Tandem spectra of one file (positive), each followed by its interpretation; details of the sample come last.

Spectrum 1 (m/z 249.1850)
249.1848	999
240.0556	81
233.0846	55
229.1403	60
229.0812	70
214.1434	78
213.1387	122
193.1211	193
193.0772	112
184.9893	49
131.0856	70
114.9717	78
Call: Best ion formula, uncertain: C16H25O2+. Observed at 5.7 min.

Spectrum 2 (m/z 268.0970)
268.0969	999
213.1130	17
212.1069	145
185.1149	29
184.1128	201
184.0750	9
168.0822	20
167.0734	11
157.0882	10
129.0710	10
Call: Best ion formula, uncertain: C16H14NO3+. May be an in-source fragment. Observed at 4.9 min.

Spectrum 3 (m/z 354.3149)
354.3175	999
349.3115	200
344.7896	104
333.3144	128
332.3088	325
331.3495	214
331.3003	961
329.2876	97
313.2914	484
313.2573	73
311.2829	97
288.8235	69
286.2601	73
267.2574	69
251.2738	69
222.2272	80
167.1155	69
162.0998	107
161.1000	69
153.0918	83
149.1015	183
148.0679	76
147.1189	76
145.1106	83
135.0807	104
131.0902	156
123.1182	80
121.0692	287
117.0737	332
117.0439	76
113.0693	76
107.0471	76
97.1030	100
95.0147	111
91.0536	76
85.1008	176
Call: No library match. Formula: undetermined. Small ions: 135.0807 C9H11O+, 117.0439 C7H5N2+, 91.0536 C7H7+, 85.1008 C6H13+. Observed at 6.5 min.

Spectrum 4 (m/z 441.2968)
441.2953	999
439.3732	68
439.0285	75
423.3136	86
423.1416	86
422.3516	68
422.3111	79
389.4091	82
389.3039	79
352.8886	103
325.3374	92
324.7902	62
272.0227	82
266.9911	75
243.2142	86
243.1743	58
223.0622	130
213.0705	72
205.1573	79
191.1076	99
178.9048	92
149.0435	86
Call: Best ion formula, uncertain: C26H42NaO4+. This ion alone may not settle the call. Observed at 8.5 min.

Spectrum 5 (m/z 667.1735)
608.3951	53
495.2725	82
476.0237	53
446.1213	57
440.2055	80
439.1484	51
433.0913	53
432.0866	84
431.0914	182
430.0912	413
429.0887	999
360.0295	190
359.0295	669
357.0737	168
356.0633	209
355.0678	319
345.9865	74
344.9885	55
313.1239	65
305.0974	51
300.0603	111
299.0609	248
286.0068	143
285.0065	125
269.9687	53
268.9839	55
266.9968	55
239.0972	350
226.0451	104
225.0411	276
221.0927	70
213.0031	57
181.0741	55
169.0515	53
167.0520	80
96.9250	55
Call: Likely siloxane background ion. Observed at 8.4 min.

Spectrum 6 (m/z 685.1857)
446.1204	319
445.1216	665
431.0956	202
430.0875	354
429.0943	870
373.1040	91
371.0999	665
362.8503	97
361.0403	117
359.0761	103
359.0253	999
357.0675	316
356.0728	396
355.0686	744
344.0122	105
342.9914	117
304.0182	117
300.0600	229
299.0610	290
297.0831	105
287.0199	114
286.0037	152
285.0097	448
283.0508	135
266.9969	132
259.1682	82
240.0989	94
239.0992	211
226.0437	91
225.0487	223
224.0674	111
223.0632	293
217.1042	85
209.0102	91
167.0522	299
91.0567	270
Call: Likely siloxane background ion. Observed at 8.4 min.

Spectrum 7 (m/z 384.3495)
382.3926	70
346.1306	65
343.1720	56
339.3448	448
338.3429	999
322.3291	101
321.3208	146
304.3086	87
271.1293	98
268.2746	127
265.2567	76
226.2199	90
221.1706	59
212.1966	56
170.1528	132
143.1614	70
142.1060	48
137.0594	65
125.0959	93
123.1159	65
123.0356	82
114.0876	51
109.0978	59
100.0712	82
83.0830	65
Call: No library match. Formula: undetermined. Mass differences fit CH2O2 to 338.3429. Small ions: 125.0959 C8H13O+, 123.1159 C9H15+. Observed at 7.6 min.

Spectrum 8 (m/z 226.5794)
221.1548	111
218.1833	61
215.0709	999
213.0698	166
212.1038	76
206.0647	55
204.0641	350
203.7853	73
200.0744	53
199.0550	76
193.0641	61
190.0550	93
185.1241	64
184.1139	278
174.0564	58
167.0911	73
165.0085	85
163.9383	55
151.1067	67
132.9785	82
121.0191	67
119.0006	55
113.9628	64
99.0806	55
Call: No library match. Formula: undetermined. Observed at 4.9 min.

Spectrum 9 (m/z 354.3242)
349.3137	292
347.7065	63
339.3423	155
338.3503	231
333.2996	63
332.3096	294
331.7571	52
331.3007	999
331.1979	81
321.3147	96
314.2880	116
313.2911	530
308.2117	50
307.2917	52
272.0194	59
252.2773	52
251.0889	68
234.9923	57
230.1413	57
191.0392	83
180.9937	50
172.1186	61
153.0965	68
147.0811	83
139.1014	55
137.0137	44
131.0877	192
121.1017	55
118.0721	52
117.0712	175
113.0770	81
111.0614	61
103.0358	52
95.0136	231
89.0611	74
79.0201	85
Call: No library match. Formula: undetermined. Small ions: 121.1017 C9H13+. Observed at 7.0 min.

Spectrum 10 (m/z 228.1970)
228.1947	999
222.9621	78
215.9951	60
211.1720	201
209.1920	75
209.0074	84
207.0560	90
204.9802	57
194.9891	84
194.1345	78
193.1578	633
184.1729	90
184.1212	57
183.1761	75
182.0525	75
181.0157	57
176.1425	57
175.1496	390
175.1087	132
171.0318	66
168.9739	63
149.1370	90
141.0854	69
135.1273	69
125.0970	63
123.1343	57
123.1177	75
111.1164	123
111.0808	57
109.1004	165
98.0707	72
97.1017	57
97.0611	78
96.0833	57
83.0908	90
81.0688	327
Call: Best ion formula, uncertain: C13H26NO2+. This spectrum alone may not be enough to confirm it. Observed at 4.3 min.

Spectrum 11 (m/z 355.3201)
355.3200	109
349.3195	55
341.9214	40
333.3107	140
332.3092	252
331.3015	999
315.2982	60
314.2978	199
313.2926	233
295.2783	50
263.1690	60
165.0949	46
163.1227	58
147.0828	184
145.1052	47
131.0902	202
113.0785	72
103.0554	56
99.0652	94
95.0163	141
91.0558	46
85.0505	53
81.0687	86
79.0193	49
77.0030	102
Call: Best ion formula, uncertain: C22H43O3+. This scan alone may not settle the call. Some main peaks are unassigned, so the spectrum may be mixed. Observed at 7.3 min.

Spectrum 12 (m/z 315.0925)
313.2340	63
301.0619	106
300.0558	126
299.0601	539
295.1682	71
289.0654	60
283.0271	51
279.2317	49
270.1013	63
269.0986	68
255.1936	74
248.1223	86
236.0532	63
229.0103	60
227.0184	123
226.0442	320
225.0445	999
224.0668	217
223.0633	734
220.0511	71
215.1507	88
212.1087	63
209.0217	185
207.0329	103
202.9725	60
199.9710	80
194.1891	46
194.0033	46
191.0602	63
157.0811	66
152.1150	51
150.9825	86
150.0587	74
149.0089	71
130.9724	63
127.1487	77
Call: Likely siloxane background ion. Observed at 5.3 min.

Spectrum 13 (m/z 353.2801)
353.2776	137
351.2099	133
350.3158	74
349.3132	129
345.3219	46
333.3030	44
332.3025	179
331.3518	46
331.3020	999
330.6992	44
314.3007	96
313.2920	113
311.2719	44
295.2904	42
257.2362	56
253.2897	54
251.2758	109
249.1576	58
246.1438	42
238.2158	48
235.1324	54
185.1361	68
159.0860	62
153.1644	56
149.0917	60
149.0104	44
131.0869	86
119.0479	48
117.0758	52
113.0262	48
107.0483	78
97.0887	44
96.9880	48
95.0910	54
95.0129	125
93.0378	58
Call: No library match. Formula: undetermined. Small ions: 149.0917 C5H13N2O3+, 95.0129 C5H3O2+. Observed at 7.0 min.

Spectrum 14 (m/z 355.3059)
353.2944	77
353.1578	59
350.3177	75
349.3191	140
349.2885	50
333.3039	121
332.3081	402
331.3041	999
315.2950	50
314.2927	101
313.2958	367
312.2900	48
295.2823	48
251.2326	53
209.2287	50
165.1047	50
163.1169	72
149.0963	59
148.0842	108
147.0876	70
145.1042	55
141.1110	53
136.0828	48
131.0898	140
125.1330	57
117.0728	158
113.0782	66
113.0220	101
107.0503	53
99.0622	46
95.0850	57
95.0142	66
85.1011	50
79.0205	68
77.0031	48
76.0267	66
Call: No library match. Formula: undetermined. Mass differences fit C2H2O to 313.2958. Small ions: 149.0963 C10H13O+, 95.0850 C7H11+, 85.1011 C6H13+. Observed at 7.6 min.

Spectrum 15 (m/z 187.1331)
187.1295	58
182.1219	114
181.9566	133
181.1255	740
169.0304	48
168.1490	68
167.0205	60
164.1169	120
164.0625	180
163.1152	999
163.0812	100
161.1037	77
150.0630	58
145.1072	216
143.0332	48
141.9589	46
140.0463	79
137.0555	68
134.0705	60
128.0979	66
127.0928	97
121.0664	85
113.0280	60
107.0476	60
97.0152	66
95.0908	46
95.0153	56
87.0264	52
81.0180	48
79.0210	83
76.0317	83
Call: Best ion formula, uncertain: C10H19O3+. This ion alone may not settle the call. Some main peaks are unassigned, so the spectrum may be mixed. Observed at 3.4 min.
